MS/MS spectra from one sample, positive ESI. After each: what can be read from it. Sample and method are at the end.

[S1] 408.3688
# ++++ 50-100%
89.060 195.123 [C8H19O5+]
# +++ 15-50%
133.086
# ++ 4-15%
107.070 [C4H11O3+] 151.097 [C6H15O4+] 177.112 196.126
# + 0-4%
85.101 90.063 134.089
Annotation: [M+NH4]+ of C22H46O5; a weak lead is 2-[2-[2-(2-tetradecoxyethoxy)ethoxy]ethoxy]ethanol, CCCCCCCCCCCCCCOCCOCCOCCOCCO or something close to it. Likely class: Organooxygen compounds. tR 7.3 min.
Structure candidates for C22H46O5 [M+NH4]+, most likely first: 2-[2-[2-(2-tetradecoxyethoxy)ethoxy]ethoxy]ethanol, CCCCCCCCCCCCCCOCCOCCOCCOCCO, p=0.64 | none of these, p=0.36

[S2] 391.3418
# ++++ 50-100%
89.060 133.086 195.123 [C8H19O5+]
# +++ 15-50%
149.023
# ++ 4-15%
90.063 107.070 [C4H11O3+] 151.097 [C6H15O4+] 177.112 196.126 269.248
Annotation: Likely 2-[2-[2-(2-tetradecoxyethoxy)ethoxy]ethoxy]ethanol, CCCCCCCCCCCCCCOCCOCCOCCOCCO or a close isomer (C22H46O5, [M+H]+). Likely class: Organooxygen compounds. tR 7.3 min.
Structure candidates for C22H46O5 [M+H]+, most likely first: 2-[2-[2-(2-tetradecoxyethoxy)ethoxy]ethoxy]ethanol, CCCCCCCCCCCCCCOCCOCCOCCOCCO, p=0.71 | none of these, p=0.29

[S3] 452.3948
# ++++ 50-100%
89.060 133.086
# +++ 15-50%
239.149 [C10H23O6+]
# ++ 4-15%
85.029 [C4H5O2+] 85.101 [C6H13+] 151.096 [C6H15O4+] 177.112 240.152 435.368 [C24H51O6+ (NH3 lost)] 436.372
Annotation: Likely CCCCCCCCCCCCCCOCCOCCOCCOCCOCCO or a close isomer (C24H50O6, [M+NH4]+). Likely class: Organooxygen compounds. tR 7.4 min.
Structure candidates for C24H50O6 [M+NH4]+, most likely first: CCCCCCCCCCCCCCOCCOCCOCCOCCOCCO, p=0.73 | none of these, p=0.27

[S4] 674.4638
# ++++ 50-100%
267.123 [C14H19O5+] 323.185 [C18H27O5+]
# +++ 15-50%
163.112 [C11H15O+] 268.126 324.188 415.175 433.186 [C23H29O8+] 471.238 489.248 [C27H37O8+] 527.301
Annotation: [M+NH4]+ of C39H60O8, probably CC(C)(C)c1cc(CCC(=O)OCC(CO)(CO)COC(=O)CCc2cc(C(C)(C)C)c(O)c(C(C)(C)C)c2)cc(C(C)(C)C)c1O. Likely class: Benzene and substituted derivatives. tR 7.4 min.
Structure candidates for C39H60O8 [M+NH4]+, most likely first: CC(C)(C)c1cc(CCC(=O)OCC(CO)(CO)COC(=O)CCc2cc(C(C)(C)C)c(O)c(C(C)(C)C)c2)cc(C(C)(C)C)c1O, p=0.76 | none of these, p=0.24

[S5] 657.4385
# ++++ 50-100%
267.123 [C14H19O5+] 323.185 [C18H27O5+]
# +++ 15-50%
83.049 [C5H7O+] 107.049 [C7H7O+] 163.112 [C11H15O+] 268.126 324.188 415.175 [C23H27O7+] 471.238 [C27H35O7+] 527.300 [C31H43O7+]
Annotation: [M+H]+ of C39H60O8; best candidate, uncertain: CC(C)(C)c1cc(CCC(=O)OCC(CO)(CO)COC(=O)CCc2cc(C(C)(C)C)c(O)c(C(C)(C)C)c2)cc(C(C)(C)C)c1O. Likely class: Benzene and substituted derivatives. tR 7.4 min.
Structure candidates for C39H60O8 [M+H]+, most likely first: CC(C)(C)c1cc(CCC(=O)OCC(CO)(CO)COC(=O)CCc2cc(C(C)(C)C)c(O)c(C(C)(C)C)c2)cc(C(C)(C)C)c1O, p=0.63 | CC(C)(C)c1cc(CCC(=O)OCC(C)(COC(=O)CCc2cc(C(C)(C)C)c(O)c(C(C)(C)C)c2)C(O)O)cc(C(C)(C)C)c1O, p=0.07 | none of these, p=0.30

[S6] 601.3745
# ++++ 50-100%
163.112 [C11H15O+] 267.123 [C14H19O5+] 323.185 [C18H27O5+]
# +++ 15-50%
83.049 [C5H7O+] 107.049 [C7H7O+] 149.060 [C9H9O2+] 268.126 415.175 [C23H27O7+] 471.238 [C27H35O7+] 527.300 [C31H43O7+ (C4H10O lost)]
Annotation: Ion formula probably C35H53O8+. tR 7.4 min.
Structure candidates for C35H52O8 [M+H]+, most likely first: CC(C)(C)c1cc(CCC(=O)OCC(CO)(CO)COC(=O)CCc2cc(C(C)(C)C)c(O)c(C(C)(C)C)c2)ccc1O (in silico), p=0.16 | none of these, p=0.84

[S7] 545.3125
# ++++ 50-100%
163.112 [C11H15O+] 267.122 [C14H19O5+] 323.185 [C18H27O5+]
# +++ 15-50%
83.049 [C5H7O+] 107.049 [C7H7O+ hydroxybenzyl] 149.060 [C9H9O2+] 268.126 415.175 [C23H27O7+] 471.238 [C27H35O7+ (C4H10O lost)]
# ++ 4-15%
324.188
Annotation: [M+H]+ of C31H44O8, probably CC(C)(C)c1cc(CCC(=O)OCC(CO)(CO)COC(=O)CCc2ccc(O)c(C(C)(C)C)c2)ccc1O. Likely class: Benzene and substituted derivatives. tR 7.4 min.
Structure candidates for C31H44O8 [M+H]+, most likely first: CC(C)(C)c1cc(CCC(=O)OCC(CO)(CO)COC(=O)CCc2ccc(O)c(C(C)(C)C)c2)ccc1O, p=0.71 | none of these, p=0.29

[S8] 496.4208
# ++++ 50-100%
89.060 133.086
# +++ 15-50%
85.101 [C6H13+] 177.112 283.175 [C12H27O7+]
# ++ 4-15%
90.063 285.278 447.347 479.395 [C26H55O7+ (NH3 lost)] 480.398
Annotation: Likely formula C26H54O7 ([M+NH4]+, ion C26H58NO7+). tR 7.4 min.
Structure candidates for C26H54O7 [M+NH4]+, most likely first: 3,6,9,12,15,18-Hexaoxadotriacontan-1-ol, CCCCCCCCCCCCCCOCCOCCOCCOCCOCCOCCO, p=0.30 | CCCCCCCCCCCCC(C)OCCOCCOCCOCCOCCOCCO (in silico), p=0.07 | none of these, p=0.63

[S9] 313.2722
# ++++ 50-100%
313.273 [C19H37O3+ (precursor)]
# +++ 15-50%
81.070 [C6H9+] 83.086 [C6H11+] 85.101 [C6H13+] 95.086 [C7H11+] 109.101 [C8H13+]
# ++ 4-15%
97.101 [C7H13+] 123.117 162.102 257.248 [C16H33O2+ (C3H4O lost)]
Annotation: Tentatively the lipid MG 16:0 (C19H38O4, [M+H-H2O]+). tR 7.4 min.

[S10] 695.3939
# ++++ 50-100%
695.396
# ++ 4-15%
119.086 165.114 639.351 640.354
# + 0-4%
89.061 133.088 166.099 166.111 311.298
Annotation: Ion formula probably C39H60KO8+. This ion alone may not settle the call. tR 7.4 min.

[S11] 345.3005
# ++++ 50-100%
81.070 [C6H9+] 95.086 [C7H11+] 109.101 [C8H13+]
# +++ 15-50%
83.086 [C6H11+] 85.101 [C6H13+] 97.101 [C7H13+] 123.117 327.289 [C20H39O3+ (H2O lost)]
# ++ 4-15%
235.242 [C17H31+] 328.293
Annotation: Likely formula C20H40O4 ([M+H]+, ion C20H41O4+). Likely class: Glycerolipids. tR 7.4 min.

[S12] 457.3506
# ++++ 50-100%
457.350 [C24H50NaO6+ (precursor)]
# + 0-4%
81.071 [C6H9+] 89.061 95.087 [C7H11+] 109.102 119.086 [C9H11+] 121.066 187.099 311.262
Annotation: Ion formula probably C24H50NaO6+. This ion alone may not settle the call. tR 7.4 min.

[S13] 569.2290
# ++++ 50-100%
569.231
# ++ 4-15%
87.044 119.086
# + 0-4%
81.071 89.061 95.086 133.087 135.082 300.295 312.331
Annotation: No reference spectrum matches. No formula scored well. Small ions: 119.086 C9H11+, 95.086 C7H11+, 87.044 C4H7O2+, 81.071 C6H9+. tR 7.4 min.

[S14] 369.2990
# ++++ 50-100%
369.298 [C20H42NaO4+ (precursor)]
# +++ 15-50%
324.326
# ++ 4-15%
81.070 [C6H9+] 95.086 [C7H11+] 109.101 [C8H13+] 119.086 [C9H11+] 135.117 147.117 [C11H15+] 161.133 [C12H17+] 325.330
Annotation: Ion formula probably C20H42NaO4+. This ion alone may not settle the call. tR 7.5 min.

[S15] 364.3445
# ++++ 50-100%
89.060 151.097 [C6H15O4+]
# +++ 15-50%
81.070 [C6H9+] 95.086 [C7H11+] 97.101 [C7H13+] 133.086 347.330
# ++ 4-15%
83.086 [C6H11+] 85.101 [C6H13+] 109.101 [C8H13+]
Annotation: Likely formula C20H42O4 ([M+NH4]+, ion C20H46NO4+). tR 7.5 min.
Structure candidates for C20H42O4 [M+NH4]+, most likely first: 2-[2-(2-tetradecoxyethoxy)ethoxy]ethanol, CCCCCCCCCCCCCCOCCOCCOCCO, p=0.44 | 2-[2-(2-tetradecan-2-yloxyethoxy)ethoxy]ethanol, CCCCCCCCCCCCC(C)OCCOCCOCCO, p=0.06 | none of these, p=0.50

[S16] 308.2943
# ++++ 50-100%
81.070 [C6H9+] 83.086 [C6H11+] 95.086 [C7H11+] 97.101 [C7H13+] 109.101 [C8H13+] 273.257 [C20H33+ (H2O + NH3 lost)] 291.268 [C20H35O+ (NH3 lost)]
# +++ 15-50%
121.101 123.117 308.294 [C20H38NO+ (precursor)]
Annotation: Likely formula C20H37NO ([M+H]+, ion C20H38NO+). tR 7.5 min.

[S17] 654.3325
# ++++ 50-100%
525.180 [C25H35O8P2+] 581.243 [C29H43O8P2+ (C4H11N lost)] 637.306 [C33H51O8P2+ (NH3 lost)]
# +++ 15-50%
337.023 [C11H15O8P2+] 393.087 [C15H23O8P2+] 469.117 [C21H27O8P2+] 526.183 582.247 638.309
# ++ 4-15%
147.117 [C11H15+]
Annotation: [M+NH4]+ of C33H50O8P2; best candidate, uncertain: CC(C)(C)c1ccc(OP2(=O)OCC3(CO2)COP(=O)(Oc2ccc(C(C)(C)C)cc2C(C)(C)C)OC3)c(C(C)(C)C)c1. tR 7.5 min.
Structure candidates for C33H50O8P2 [M+NH4]+, most likely first: CC(C)(C)c1ccc(OP2(=O)OCC3(CO2)COP(=O)(Oc2ccc(C(C)(C)C)cc2C(C)(C)C)OC3)c(C(C)(C)C)c1, p=0.64 | none of these, p=0.36

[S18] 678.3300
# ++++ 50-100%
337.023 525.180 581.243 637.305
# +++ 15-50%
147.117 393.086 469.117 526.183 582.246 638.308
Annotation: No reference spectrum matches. No formula scored well. Small ions: 147.117 C11H15+. tR 7.5 min.

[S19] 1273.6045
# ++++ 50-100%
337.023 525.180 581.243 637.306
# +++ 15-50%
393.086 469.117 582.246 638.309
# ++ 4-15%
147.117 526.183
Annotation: Possibly a dimer of the ion at 637.306. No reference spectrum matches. No formula scored well. Small ions: 147.117 C11H15+. tR 7.5 min.

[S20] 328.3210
# ++++ 50-100%
311.299 328.321 [C20H42NO2+ (precursor)]
# +++ 15-50%
85.101 [C6H13+] 95.086 [C7H11+] 310.310 [C20H40NO+ (H2O lost)] 312.297
# ++ 4-15%
81.070 [C6H9+] 83.086 [C6H11+] 97.101 [C7H13+] 109.101 [C8H13+]
Annotation: Composition C20H42NO2+; not identified further. Likely class: Organonitrogen compounds. tR 7.5 min.

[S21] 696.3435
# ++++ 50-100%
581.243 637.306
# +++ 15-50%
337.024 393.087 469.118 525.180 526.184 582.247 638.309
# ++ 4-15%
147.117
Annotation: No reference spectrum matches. No formula scored well. Small ions: 147.117 C11H15+. tR 7.5 min.

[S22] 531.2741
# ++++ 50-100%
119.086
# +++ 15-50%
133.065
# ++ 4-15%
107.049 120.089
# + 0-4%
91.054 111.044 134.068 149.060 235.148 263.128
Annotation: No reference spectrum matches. Formula candidates: C25H43N2O8S+ (score 0.27, explains 100%). Small ions: 119.086 C9H11+. tR 7.5 min.

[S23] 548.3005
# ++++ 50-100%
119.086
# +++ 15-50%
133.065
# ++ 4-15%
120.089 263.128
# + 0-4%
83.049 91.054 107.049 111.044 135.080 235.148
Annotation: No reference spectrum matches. No formula scored well. Small ions: 119.086 C9H11+. tR 7.5 min.

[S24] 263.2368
# ++++ 50-100%
81.070 [C6H9+] 95.086 [C7H11+] 245.226 [C18H29+ (H2O lost)] 263.237 [C18H31O+ (precursor)]
# +++ 15-50%
83.086 [C6H11+] 109.101 [C8H13+] 121.101 123.117 133.101 [C10H13+] 147.117 [C11H15+]
Annotation: Likely formula C18H32O2 ([M+H-H2O]+, ion C18H31O+). Likely class: Fatty Acyls. tR 7.5 min.

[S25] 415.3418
# ++++ 50-100%
75.044 [C3H7O2+] 119.086 [C9H11+]
# +++ 15-50%
81.070 [C6H9+] 83.086 [C6H11+] 85.101 [C6H13+] 95.086 [C7H11+] 97.101 [C7H13+] 109.101 [C8H13+] 131.070 [C6H11O3+]
# ++ 4-15%
123.117
Annotation: Likely formula C24H46O5 ([M+H]+, ion C24H47O5+). tR 7.5 min.

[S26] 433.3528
# ++++ 50-100%
75.044 [C3H7O2+] 341.305 [C21H41O3+ (C3H8O3 lost)]
# +++ 15-50%
81.070 [C6H9+] 85.101 [C6H13+] 95.086 [C7H11+] 97.101 [C7H13+] 109.101 [C8H13+] 131.070 [C6H11O3+] 342.309 415.342 [C24H47O5+ (H2O lost)]
Annotation: [M+H]+ of C24H48O6; a weak lead is 3-(2,3-Dihydroxypropoxy)-2-hydroxypropyl stearate, CCCCCCCCCCCCCCCCCC(=O)OCC(O)COCC(O)CO or something close to it. Likely class: Glycerolipids. tR 7.6 min.
Structure candidates for C24H48O6 [M+H]+, most likely first: 3-(2,3-Dihydroxypropoxy)-2-hydroxypropyl stearate, CCCCCCCCCCCCCCCCCC(=O)OCC(O)COCC(O)CO, p=0.52 | CCCCCCCCCCCCCCCCCC(=O)OC(CO)COCC(O)CO, p=0.07 | CC(C)CCCCCCCCCCCCCCC(=O)OCC(O)COCC(O)CO, p=0.05 | none of these, p=0.36

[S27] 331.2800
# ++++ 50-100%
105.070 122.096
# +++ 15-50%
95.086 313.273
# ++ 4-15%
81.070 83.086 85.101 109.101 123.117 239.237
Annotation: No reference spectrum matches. No formula scored well. Small ions: 122.096 C8H12N+, 109.101 C8H13+, 105.070 C8H9+, 95.086 C7H11+, 85.101 C6H13+, 83.086 C6H11+, 81.070 C6H9+. tR 7.6 min.

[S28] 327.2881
# ++++ 50-100%
327.289 [C20H39O3+ (precursor)]
# +++ 15-50%
81.070 [C6H9+] 83.086 [C6H11+] 85.101 [C6H13+] 88.076 95.086 [C7H11+] 97.101 [C7H13+] 109.101 [C8H13+]
# ++ 4-15%
123.117 311.293
Annotation: Composition C20H39O3+; not identified further. tR 7.6 min.

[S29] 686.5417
# ++++ 50-100%
89.060 [C4H9O2+] 133.086 [C6H13O3+]
# +++ 15-50%
85.101 [C6H13+] 177.112 [C8H17O4+]
# ++ 4-15%
110.071 181.026 313.119 369.183 613.270 669.332
Annotation: [M+NH4]+ of C35H72O11; a weak lead is CCCCCCCCCCCCCCCOCCOCCOCCOCCOCCOCCOCCOCCOCCOCCO or something close to it. Likely class: Organooxygen compounds. tR 7.6 min.
Structure candidates for C35H72O11 [M+NH4]+, most likely first: CCCCCCCCCCCCCCCOCCOCCOCCOCCOCCOCCOCCOCCOCCOCCO, p=0.59 | none of these, p=0.41

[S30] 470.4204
# ++++ 50-100%
226.253 [C15H32N+] 470.421 [C28H56NO4+ (precursor)]
# +++ 15-50%
215.128 [C11H19O4+] 227.256 244.263 [C15H34NO+] 271.190 [C15H27O4+]
# ++ 4-15%
97.101 [C7H13+] 125.096 [C8H13O+]
# + 0-4%
135.080 216.131
Annotation: Likely formula C28H55NO4 ([M+H]+, ion C28H56NO4+). Likely class: Fatty Acyls. tR 7.6 min.

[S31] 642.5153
# ++++ 50-100%
89.060 [C4H9O2+] 133.086 [C6H13O3+]
# +++ 15-50%
85.101 [C6H13+] 177.112 [C8H17O4+]
# ++ 4-15%
87.044 [C4H7O2+] 97.101 [C7H13+] 117.091 [C6H13O2+] 299.294 [C19H39O2+] 447.346 625.488 [C33H69O10+ (NH3 lost)]
Annotation: [M+NH4]+ of C33H68O10; a weak lead is CCCCCCCCCCCCCCCOCCOCCOCCOCCOCCOCCOCCOCCOCCO or something close to it. Likely class: Organooxygen compounds. tR 7.6 min.
Structure candidates for C33H68O10 [M+NH4]+, most likely first: CCCCCCCCCCCCCCCOCCOCCOCCOCCOCCOCCOCCOCCOCCO, p=0.52 | none of these, p=0.48

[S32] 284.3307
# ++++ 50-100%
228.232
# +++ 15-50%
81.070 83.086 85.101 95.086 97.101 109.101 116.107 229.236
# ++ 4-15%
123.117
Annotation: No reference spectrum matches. No formula scored well. Small ions: 85.101 C6H13+, 83.086 C6H11+, 81.070 C6H9+. tR 7.6 min.

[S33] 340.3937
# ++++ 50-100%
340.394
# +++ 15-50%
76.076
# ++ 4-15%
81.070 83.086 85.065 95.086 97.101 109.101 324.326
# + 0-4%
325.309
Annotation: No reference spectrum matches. No formula scored well. Small ions: 109.101 C8H13+, 97.101 C7H13+, 95.086 C7H11+, 85.065 C5H9O+, 83.086 C6H11+, 81.070 C6H9+, 76.076 C3H10NO+. tR 7.6 min.

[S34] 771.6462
# ++++ 50-100%
81.070 [C6H9+] 95.086 [C7H11+] 107.086 [C8H11+] 173.133 [C13H17+]
# +++ 15-50%
83.086 [C6H11+] 93.070 [C7H9+] 109.101 [C8H13+] 121.101 131.086 [C10H11+] 163.148 [C12H19+]
Annotation: Ion formula probably C47H88NaO6+. tR 7.7 min.

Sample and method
Organisms in the study include: Homo sapiens, Propionibacterium acnes
Instrument: Q Exactive
Study design: Hair follicle extracts were analysed to detect propimycin, a cyclic peptide potentially produced by Propionibacterium acnes in skin pores. Untargeted LC-MS was combined with targeted analysis. Samples include patient follicle extracts, colony samples, blanks and standards.
Preparation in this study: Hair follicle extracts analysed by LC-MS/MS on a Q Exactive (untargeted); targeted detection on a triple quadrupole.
Sample metadata: material: hair follicle extract
Study: hair follicles propimycin detection
Tags: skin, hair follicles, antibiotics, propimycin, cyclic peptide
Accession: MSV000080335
